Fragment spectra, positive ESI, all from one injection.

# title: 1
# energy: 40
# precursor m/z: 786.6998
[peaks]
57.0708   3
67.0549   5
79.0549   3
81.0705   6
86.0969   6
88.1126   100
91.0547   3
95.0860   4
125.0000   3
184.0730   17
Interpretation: Fragments with one fitting formula: 88.1126 C5H14N+, 86.0969 C5H12N+, 81.0705 C6H9+, 67.0549 C5H7+. The spectrum may be mixed. Retention 14.7 min.

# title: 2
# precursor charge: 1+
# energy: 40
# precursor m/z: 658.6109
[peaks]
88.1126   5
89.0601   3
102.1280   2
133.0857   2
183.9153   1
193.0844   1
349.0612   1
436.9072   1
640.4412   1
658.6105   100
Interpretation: Tentatively the lipid Cer 41:1;O2 (C41H81NO3, [M+Na]+). Another ion of the same compound would help confirm this. Confidence 0.58. Retention 14.4 min.
Peak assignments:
  658.6105 C41H81NNaO3+ (precursor)
  193.0844 C9H14NaO3+
  102.1280 C6H16N+
  88.1126 C5H14N+

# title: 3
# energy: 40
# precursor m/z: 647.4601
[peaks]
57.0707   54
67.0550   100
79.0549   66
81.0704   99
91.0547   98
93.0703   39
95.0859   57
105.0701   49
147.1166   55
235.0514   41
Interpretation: Fragments with one fitting formula: 147.1166 C11H15+, 105.0701 C8H9+, 95.0859 C7H11+, 93.0703 C7H9+, 91.0547 C7H7+, 81.0704 C6H9+, 79.0549 C6H7+, 67.0550 C5H7+, 57.0707 C4H9+. Tentative formulas, best first: C42H64O3P+ (score 0.22, explains 97%); C37H63N2O7+ (score 0.09, explains 100%). The spectrum may be mixed. Retention 14.5 min.

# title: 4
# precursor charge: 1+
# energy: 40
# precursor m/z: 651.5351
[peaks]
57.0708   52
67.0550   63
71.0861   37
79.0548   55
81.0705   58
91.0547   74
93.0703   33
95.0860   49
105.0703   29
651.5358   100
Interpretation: Tentative composition C43H71O4+. Retention 14.5 min.
Peak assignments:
  651.5358 C43H71O4+ (precursor)
  105.0703 C8H9+
  95.0860 C7H11+
  93.0703 C7H9+
  91.0547 C7H7+
  81.0705 C6H9+
  79.0548 C6H7+
  71.0861 C5H11+
  67.0550 C5H7+
  57.0708 C4H9+

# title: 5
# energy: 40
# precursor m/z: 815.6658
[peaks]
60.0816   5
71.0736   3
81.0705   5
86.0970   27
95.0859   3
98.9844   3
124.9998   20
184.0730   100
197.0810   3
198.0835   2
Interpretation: Tentatively the lipid PC O-38:3 (C46H88NO7P, [M+NH4]+). Confidence 0.54. The spectrum may be mixed. Retention 14.7 min.
Peak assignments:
  184.0730 C5H15NO4P+
  124.9998 C2H6O4P+
  86.0970 C5H12N+
  81.0705 C6H9+
  60.0816 C3H10N+

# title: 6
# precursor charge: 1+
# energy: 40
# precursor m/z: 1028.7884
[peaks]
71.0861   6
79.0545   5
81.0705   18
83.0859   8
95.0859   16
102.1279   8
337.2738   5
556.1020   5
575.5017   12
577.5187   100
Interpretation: Fragments with one fitting formula: 102.1279 C6H16N+, 95.0859 C7H11+, 83.0859 C6H11+, 81.0705 C6H9+, 71.0861 C5H11+. Retention 14.4 min.

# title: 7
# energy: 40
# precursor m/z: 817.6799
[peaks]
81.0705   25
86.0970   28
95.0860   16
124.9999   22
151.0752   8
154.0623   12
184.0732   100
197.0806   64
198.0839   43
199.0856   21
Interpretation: Fragments with one fitting formula: 95.0860 C7H11+, 86.0970 C5H12N+, 81.0705 C6H9+. Retention 14.4 min.

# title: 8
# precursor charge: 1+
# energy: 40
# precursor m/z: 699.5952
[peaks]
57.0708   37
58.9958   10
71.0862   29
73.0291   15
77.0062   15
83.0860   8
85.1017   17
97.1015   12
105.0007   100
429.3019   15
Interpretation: Likely formula C42H82O5S ([M+H]+, ion C42H83O5S+). Confidence 0.87. Retention 14.7 min.
Ranked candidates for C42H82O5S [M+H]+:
  octadecyl 3-(3-octadecoxy-3-oxopropyl)sulfinylpropanoate, CCCCCCCCCCCCCCCCCCOC(=O)CCS(=O)CCC(=O)OCCCCCCCCCCCCCCCCCC (0.30)
  CC(C)CCCCCCCCCCCCCCCOC(=O)CC[S+]([O-])CCC(=O)OCCCCCCCCCCCCCCCC(C)C (in silico) (0.03)
  other (0.67)
Peak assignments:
  105.0007 C3H5O2S+
  97.1015 C7H13+
  85.1017 C6H13+
  83.0860 C6H11+
  77.0062 C2H5OS+
  73.0291 C3H5O2+
  71.0862 C5H11+
  58.9958 C2H3S+
  57.0708 C4H9+

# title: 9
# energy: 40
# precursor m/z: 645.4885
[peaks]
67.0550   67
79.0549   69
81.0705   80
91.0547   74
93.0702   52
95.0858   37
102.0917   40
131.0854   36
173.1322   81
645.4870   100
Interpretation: Fragments with one fitting formula: 131.0854 C10H11+, 95.0858 C7H11+, 93.0702 C7H9+, 91.0547 C7H7+, 81.0705 C6H9+, 79.0549 C6H7+, 67.0550 C5H7+. Retention 14.6 min.

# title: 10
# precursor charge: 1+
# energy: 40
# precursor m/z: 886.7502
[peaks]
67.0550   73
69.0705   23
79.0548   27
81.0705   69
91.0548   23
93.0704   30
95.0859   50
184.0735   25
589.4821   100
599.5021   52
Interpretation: Tentative composition C55H100NO7+. Confidence 0.81. Retention 14.5 min.
Peak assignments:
  599.5021 C39H67O4+
  589.4821 C37H65O5+
  184.0735 C9H12O4+•
  95.0859 C7H11+
  93.0704 C7H9+
  91.0548 C7H7+
  81.0705 C6H9+
  79.0548 C6H7+
  69.0705 C5H9+
  67.0550 C5H7+

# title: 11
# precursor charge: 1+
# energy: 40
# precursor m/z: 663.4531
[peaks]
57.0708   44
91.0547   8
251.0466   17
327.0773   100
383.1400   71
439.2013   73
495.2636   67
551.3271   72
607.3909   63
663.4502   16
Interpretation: Mass differences fit C4H8 to 607.3909. Fragments with one fitting formula: 91.0547 C7H7+, 57.0708 C4H9+. Retention 14.8 min.

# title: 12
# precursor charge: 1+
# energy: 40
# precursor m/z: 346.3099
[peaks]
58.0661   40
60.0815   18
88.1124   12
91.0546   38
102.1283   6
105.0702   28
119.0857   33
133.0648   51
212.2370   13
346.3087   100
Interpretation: Tentative formulas, best first: C23H40NO+ (score 0.94, explains 88%). If right, neutral C23H39NO, [M+H]+. Under C23H40NO+: assigned ions: 212.2370 C14H30N+, 133.0648 C9H9O+, 119.0857 C9H11+, 105.0702 C8H9+, 102.1283 C6H16N+, 91.0546 C7H7+, 88.1124 C5H14N+, 60.0815 C3H10N+, 58.0661 C3H8N+. The spectrum may be mixed. Retention 14.6 min.

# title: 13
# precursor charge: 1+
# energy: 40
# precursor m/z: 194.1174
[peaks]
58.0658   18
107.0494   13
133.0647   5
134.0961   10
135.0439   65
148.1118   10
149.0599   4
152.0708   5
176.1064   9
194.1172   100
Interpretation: [M]+ of C11H16NO2; best candidate, uncertain: (4-carboxyphenyl)methyl-trimethylazanium, C[N+](C)(C)Cc1ccc(C(=O)O)cc1. Confidence 0.53. Retention 14.6 min.
Ranked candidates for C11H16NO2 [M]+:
  (4-carboxyphenyl)methyl-trimethylazanium, C[N+](C)(C)Cc1ccc(C(=O)O)cc1 (0.53)
  (3-carboxyphenyl)methyl-trimethylazanium, C[N+](C)(C)Cc1cccc(C(=O)O)c1 (0.06)
  other (0.41)
Peak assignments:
  194.1172 C11H16NO2+ (precursor)
  152.0708 C8H10NO2+ loss of C3H6
  149.0599 C9H9O2+ loss of C2H7N
  148.1118 C10H14N+ loss of CH2O2
  135.0439 C8H7O2+ loss of C3H9N
  134.0961 C9H12N+ loss of C2H4O2
  133.0647 C9H9O+ loss of C2H7NO
  107.0494 C7H7O+ loss of C4H9NO
  58.0658 C3H8N+ loss of C8H8O2

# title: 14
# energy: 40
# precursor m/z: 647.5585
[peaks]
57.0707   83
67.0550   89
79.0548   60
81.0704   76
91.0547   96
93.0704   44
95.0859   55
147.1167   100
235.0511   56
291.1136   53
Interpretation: Tentative composition C39H76NaO5+. The spectrum may be mixed. Retention 14.6 min.
Peak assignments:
  147.1167 C11H15+
  95.0859 C7H11+
  93.0704 C7H9+
  91.0547 C7H7+
  81.0704 C6H9+
  79.0548 C6H7+
  67.0550 C5H7+
  57.0707 C4H9+

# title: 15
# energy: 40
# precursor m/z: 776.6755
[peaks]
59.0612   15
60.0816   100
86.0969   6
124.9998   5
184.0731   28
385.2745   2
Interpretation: Tentative composition C48H90NO6+. Another ion of the same compound would help confirm this. Confidence 0.59. Retention 14.3 min.
Peak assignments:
  184.0731 C9H12O4+•
  86.0969 C5H12N+
  60.0816 C3H10N+

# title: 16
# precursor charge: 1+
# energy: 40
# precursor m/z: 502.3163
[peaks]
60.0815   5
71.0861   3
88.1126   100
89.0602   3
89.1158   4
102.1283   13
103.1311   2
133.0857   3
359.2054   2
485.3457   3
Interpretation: Tentative composition C29H44NO6+. This spectrum alone may not be enough to confirm it. Confidence 0.78. Retention 14.6 min.

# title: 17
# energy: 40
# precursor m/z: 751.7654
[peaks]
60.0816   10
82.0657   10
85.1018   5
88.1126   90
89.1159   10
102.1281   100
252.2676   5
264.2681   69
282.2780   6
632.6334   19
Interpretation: Tentatively the lipid Cer 48:1;O2 (C48H95NO3, [M+NH4]+). Confidence 0.56. The spectrum may be mixed. Retention 14.6 min.
Peak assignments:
  264.2681 C18H34N+
  102.1281 C6H16N+
  88.1126 C5H14N+
  85.1018 C6H13+
  82.0657 C5H8N+
  60.0816 C3H10N+

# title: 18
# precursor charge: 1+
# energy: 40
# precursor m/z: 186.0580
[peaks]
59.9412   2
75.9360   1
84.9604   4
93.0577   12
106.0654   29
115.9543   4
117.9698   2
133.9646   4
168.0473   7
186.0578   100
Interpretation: Tentative composition C8H12NO2S+. This spectrum alone may not be enough to confirm it. Confidence 0.66. Retention 14.6 min.
Peak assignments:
  186.0578 C8H12NO2S+ (precursor)
  168.0473 C8H10NOS+ loss of H2O
  106.0654 C7H8N+ loss of CH4O2S
  93.0577 C6H7N+•

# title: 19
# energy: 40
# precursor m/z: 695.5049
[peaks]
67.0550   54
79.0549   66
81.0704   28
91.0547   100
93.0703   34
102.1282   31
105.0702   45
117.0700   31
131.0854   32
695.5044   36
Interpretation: Fragments with one fitting formula: 131.0854 C10H11+, 117.0700 C9H9+, 105.0702 C8H9+, 102.1282 C6H16N+, 93.0703 C7H9+, 91.0547 C7H7+, 81.0704 C6H9+, 79.0549 C6H7+, 67.0550 C5H7+. Retention 14.5 min.

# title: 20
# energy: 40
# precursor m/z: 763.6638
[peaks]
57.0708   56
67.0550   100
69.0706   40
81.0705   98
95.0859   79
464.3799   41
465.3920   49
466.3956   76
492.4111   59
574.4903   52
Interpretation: Tentative composition C47H88NO6+. Retention 14.7 min.

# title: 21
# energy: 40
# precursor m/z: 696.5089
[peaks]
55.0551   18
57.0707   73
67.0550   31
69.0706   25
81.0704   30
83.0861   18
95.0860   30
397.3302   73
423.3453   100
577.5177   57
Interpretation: Fragments with one fitting formula: 95.0860 C7H11+, 83.0861 C6H11+, 81.0704 C6H9+, 69.0706 C5H9+, 67.0550 C5H7+, 57.0707 C4H9+, 55.0551 C4H7+. The spectrum may be mixed. Retention 14.5 min.

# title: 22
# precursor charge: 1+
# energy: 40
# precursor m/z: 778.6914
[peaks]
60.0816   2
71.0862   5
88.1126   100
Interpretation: Tentative composition C48H92NO6+. Confidence 0.78. Retention 14.4 min.
Peak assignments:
  88.1126 C5H14N+
  71.0862 C5H11+

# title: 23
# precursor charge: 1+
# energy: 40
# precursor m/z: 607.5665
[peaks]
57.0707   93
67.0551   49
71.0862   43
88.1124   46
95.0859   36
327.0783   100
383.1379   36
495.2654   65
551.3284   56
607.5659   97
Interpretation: The ion is C39H75O4+. This scan alone may not settle the call. Retention 14.6 min.

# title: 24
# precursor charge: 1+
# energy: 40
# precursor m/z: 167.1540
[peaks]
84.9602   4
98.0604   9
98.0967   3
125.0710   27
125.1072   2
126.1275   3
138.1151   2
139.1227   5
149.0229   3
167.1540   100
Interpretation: Tentative composition C10H19N2+. Retention 14.8 min.

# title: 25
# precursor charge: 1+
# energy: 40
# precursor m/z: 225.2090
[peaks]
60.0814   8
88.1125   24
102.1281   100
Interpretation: Fragments with one fitting formula: 102.1281 C6H16N+, 88.1125 C5H14N+, 60.0814 C3H10N+. Retention 14.6 min.

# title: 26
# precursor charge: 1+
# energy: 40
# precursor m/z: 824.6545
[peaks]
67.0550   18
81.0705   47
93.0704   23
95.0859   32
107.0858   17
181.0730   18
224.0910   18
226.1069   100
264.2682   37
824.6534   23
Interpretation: Fragments with one fitting formula: 107.0858 C8H11+, 95.0859 C7H11+, 93.0704 C7H9+, 81.0705 C6H9+, 67.0550 C5H7+. Retention 14.3 min.

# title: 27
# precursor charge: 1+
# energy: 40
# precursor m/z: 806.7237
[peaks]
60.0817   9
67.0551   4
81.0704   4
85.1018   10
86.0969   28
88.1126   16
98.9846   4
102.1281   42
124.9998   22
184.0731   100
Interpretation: Fragments with one fitting formula: 102.1281 C6H16N+, 88.1126 C5H14N+, 86.0969 C5H12N+, 85.1018 C6H13+, 60.0817 C3H10N+. The spectrum may be mixed. Retention 14.6 min.

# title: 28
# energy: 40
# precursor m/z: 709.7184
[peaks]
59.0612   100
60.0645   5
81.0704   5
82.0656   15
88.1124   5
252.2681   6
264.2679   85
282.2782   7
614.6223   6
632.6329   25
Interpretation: Tentative composition C45H93N2O3+. Confidence 0.59. Retention 14.7 min.
Peak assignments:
  632.6329 C42H82NO2+ loss of C3H11NO
  614.6223 C42H80NO+ loss of C3H13NO2
  264.2679 C18H34N+
  252.2681 C17H34N+
  88.1124 C5H14N+
  82.0656 C5H8N+
  81.0704 C6H9+
  59.0612 C2H7N2+

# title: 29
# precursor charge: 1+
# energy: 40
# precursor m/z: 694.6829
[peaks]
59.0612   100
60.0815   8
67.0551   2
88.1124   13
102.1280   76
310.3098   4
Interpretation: Tentative formulas, best first: C43H88N3O3+ (score 0.71, explains 85%). Under C43H88N3O3+: fragment formulas: 310.3098 C20H40NO+, 102.1280 C6H16N+, 88.1124 C5H14N+, 60.0815 C3H10N+, 59.0612 C2H7N2+. Retention 14.4 min.

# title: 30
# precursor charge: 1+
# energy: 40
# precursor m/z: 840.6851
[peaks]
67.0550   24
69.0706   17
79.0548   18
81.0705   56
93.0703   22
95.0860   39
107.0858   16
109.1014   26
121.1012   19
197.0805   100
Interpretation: Fragments with one fitting formula: 121.1012 C9H13+, 109.1014 C8H13+, 107.0858 C8H11+, 95.0860 C7H11+, 93.0703 C7H9+, 81.0705 C6H9+, 79.0548 C6H7+, 69.0706 C5H9+, 67.0550 C5H7+. Retention 14.8 min.

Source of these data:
Sample origin: Mus musculus
Acquired on: Thermo Q Exactive Plus Orbitrap
Sample metadata: material: heart; genotype: Fgf21 floxed control (wild type); method: positive ion mode, reversed phase C18; time: 2 weeks post-surgery; treatment: sham surgery (control); sample source: Heart
Data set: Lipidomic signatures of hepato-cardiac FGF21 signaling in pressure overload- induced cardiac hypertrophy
